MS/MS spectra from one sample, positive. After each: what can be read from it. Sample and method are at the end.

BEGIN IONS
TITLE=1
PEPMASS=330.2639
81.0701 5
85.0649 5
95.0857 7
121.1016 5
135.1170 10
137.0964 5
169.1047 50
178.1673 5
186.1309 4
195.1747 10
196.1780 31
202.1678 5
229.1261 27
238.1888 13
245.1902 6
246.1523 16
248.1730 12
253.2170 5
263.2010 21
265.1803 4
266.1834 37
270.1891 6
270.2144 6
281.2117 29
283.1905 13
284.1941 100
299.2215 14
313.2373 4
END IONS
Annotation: C18H36NO4+; most likely C18H32O4 as [M+NH4]+. No structure assigned. Some main peaks are unassigned, so the spectrum may be mixed. Retention 21.6 min.

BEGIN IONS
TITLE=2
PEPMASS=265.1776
67.0543 3 C5H7+
79.0543 4 C6H7+
81.0700 9 C6H9+
93.0699 5 C7H9+
95.0856 13 C7H11+
97.0649 3 C6H9O+
97.1012 3 C7H13+
107.0855 4 C8H11+
109.1014 9 C8H13+
113.0597 4 C6H9O2+
121.1013 5 C9H13+
123.1169 5 C9H15+
125.0599 6 C7H9O2+
131.0858 4 C10H11+
133.1014 3 C10H13+
135.1172 8 C10H15+
137.0963 3 C9H13O+
145.1017 4 C11H13+
149.1326 4 C11H17+
187.1483 3 C14H19+ (loss of H7NaO3)
191.1800 3 C14H23+ (loss of H3NaO3)
195.1746 11 C13H23O+ (loss of CH3NaO2)
205.1587 4 C14H21O+ (loss of H5NaO2)
215.1792 3
233.1539 7
237.1848 7
247.1693 4
265.1784 100 C14H26NaO3+ (precursor)
END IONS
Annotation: C14H26NaO3+; most likely C14H26O3 as [M+Na]+. No structure assigned. Another ion of the same compound would help confirm this. Retention 21.6 min.

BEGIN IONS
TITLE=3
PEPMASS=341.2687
81.0700 45 C6H9+
93.0700 38 C7H9+
95.0857 32 C7H11+
97.1013 29 C7H13+
99.0806 49 C6H11O+
107.0856 46 C8H11+
109.1013 42 C8H13+
111.0806 53 C7H11O+
121.1014 63 C9H13+
125.0963 41 C8H13O+
133.1013 31 C10H13+
135.1171 53 C10H15+
145.1014 38 C11H13+
154.1355 58
163.1120 46 C11H15O+
203.1281 51 C10H19O4+
213.1640 42
231.1751 27
241.1587 35
259.1695 100
263.2014 48 C17H27O2+ (loss of C3H10O2)
273.1850 45
277.2162 38 C18H29O2+ (loss of C2H8O2)
281.0395 41
291.1956 50
309.0349 72
309.2059 27
309.2424 53 C19H33O3+ (loss of CH4O)
END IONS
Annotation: Tentative composition C20H37O4+. Retention 21.6 min.

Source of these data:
Source given for the study: environmental samples
Preparation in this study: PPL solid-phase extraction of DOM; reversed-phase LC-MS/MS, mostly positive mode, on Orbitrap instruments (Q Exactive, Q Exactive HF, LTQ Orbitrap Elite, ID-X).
Material: algae extract 45% in marine DOM
Method: laboratory 24
Extract: PPL solid-phase extraction
Dataset: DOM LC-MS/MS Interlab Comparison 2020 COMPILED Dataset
